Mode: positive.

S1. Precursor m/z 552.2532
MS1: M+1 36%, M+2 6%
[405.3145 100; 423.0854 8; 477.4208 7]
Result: Tentative formulas, best first: C31H39FN3OS2+ 0.23. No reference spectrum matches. Eluted at 71.5 min. Energy setting: 35.

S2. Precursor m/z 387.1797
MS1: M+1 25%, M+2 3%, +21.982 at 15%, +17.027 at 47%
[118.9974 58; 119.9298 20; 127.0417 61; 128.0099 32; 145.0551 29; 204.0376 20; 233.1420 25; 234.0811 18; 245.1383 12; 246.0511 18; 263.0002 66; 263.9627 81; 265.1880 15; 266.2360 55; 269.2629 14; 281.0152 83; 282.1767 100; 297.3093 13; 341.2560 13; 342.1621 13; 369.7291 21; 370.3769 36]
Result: Best ion formula, uncertain: C22H27O6+. Some main peaks are unassigned, so the spectrum may be mixed. Eluted at 72.4 min. Energy setting: 35.

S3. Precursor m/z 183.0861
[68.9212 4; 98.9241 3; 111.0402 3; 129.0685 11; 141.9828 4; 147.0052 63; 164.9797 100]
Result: Best ion formula, uncertain: C6H15O6+. Some main peaks are unassigned, so the spectrum may be mixed. Eluted at 72.5 min. Energy setting: 35.

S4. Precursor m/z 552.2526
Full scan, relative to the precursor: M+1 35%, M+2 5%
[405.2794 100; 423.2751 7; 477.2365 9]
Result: Tentative formulas, best first: C30H38N3O5S+ 0.28. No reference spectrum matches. Eluted at 72.6 min. Energy setting: 35.

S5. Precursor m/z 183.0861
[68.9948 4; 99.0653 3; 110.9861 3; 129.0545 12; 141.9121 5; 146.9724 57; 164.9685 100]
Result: Best ion formula, uncertain: C6H15O6+. This scan alone may not settle the call. Some main peaks are unassigned, so the spectrum may be mixed. Eluted at 72.7 min. Energy setting: 35.

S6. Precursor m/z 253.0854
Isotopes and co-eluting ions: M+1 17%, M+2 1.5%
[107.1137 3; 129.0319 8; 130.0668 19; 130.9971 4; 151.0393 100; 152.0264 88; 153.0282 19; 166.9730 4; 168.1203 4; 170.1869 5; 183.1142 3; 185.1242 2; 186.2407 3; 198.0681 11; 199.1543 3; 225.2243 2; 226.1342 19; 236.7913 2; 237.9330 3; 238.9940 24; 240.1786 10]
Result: Best ion formula, uncertain: C16H13O3+. Eluted at 72.9 min. Energy setting: 35.
Peak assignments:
- 151.0393: C8H7O3+
- 198.0681: C13H10O2+•

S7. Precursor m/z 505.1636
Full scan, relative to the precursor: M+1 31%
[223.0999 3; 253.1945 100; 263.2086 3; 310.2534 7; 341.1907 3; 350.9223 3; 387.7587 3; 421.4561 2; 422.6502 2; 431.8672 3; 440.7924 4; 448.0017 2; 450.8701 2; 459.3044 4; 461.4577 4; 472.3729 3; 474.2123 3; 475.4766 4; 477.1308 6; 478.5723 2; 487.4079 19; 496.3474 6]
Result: Tentative formulas, best first: C24H29N2O8S+ 0.09. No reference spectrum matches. Eluted at 73.0 min. Energy setting: 35.

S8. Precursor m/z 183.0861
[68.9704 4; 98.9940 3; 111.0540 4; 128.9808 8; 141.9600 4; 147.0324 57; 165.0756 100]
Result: Best ion formula, uncertain: C6H15O6+. This scan alone may not settle the call. Eluted at 73.5 min. Energy setting: 35.
Peak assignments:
- 165.0756: C6H13O5+ (loss of H2O)

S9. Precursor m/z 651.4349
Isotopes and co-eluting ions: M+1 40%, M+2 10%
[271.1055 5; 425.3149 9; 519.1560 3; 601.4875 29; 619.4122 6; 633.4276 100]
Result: Tentative formulas, best first: C39H59N2O6+ 0.25. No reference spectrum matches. Eluted at 73.6 min. Energy setting: 35.

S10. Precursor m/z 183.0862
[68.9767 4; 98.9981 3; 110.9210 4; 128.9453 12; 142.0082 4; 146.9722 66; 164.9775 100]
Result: Likely inorganic or metal-containing ion. Eluted at 73.6 min. Energy setting: 35.

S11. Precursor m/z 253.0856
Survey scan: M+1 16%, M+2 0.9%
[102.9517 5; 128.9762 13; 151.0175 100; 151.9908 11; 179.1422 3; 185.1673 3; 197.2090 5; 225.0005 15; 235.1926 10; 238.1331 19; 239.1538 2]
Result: Tentative formulas, best first: C16H13O3+ 0.31. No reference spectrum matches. Eluted at 73.8 min. Energy setting: 35.

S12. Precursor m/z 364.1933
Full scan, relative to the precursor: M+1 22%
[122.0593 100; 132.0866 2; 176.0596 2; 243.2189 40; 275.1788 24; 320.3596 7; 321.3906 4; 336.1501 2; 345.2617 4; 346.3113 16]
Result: Tentative formulas, best first: C20H30NO3S+ 0.15. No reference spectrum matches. Eluted at 74.0 min. Energy setting: 35.

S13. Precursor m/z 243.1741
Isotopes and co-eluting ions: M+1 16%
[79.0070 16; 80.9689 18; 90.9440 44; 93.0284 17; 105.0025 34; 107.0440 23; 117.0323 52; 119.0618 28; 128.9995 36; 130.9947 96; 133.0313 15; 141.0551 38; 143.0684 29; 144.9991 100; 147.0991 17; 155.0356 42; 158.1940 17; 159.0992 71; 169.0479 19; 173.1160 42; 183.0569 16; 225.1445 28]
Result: No confident formula. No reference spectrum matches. Eluted at 74.2 min. Energy setting: 35.

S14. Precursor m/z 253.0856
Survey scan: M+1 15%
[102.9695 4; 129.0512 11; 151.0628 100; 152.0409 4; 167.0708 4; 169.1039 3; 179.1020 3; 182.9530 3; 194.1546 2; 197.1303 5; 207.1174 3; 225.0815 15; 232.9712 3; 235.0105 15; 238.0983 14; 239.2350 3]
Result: Best ion formula, uncertain: C16H13O3+. This scan alone may not settle the call. Some main peaks are unassigned, so the spectrum may be mixed. Eluted at 74.4 min. Energy setting: 35.

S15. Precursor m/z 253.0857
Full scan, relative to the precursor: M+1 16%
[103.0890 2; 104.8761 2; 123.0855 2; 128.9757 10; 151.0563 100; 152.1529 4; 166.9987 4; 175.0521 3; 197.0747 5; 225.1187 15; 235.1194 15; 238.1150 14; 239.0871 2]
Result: Best ion formula, uncertain: C16H13O3+. This scan alone may not settle the call. Some main peaks are unassigned, so the spectrum may be mixed. Eluted at 74.5 min. Energy setting: 35.

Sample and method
Listed for the study as a whole: Petroselinum crispum, blank sample
Instrument: LTQ-FT (Thermo Fisher Scientific)
Sample: cultivar: Paramount; organism: Petroselinum crispum; tissue: root; treatment: cultivation shelf grown, 34S labeled
Study: LC-MS analysis of parsley
Repository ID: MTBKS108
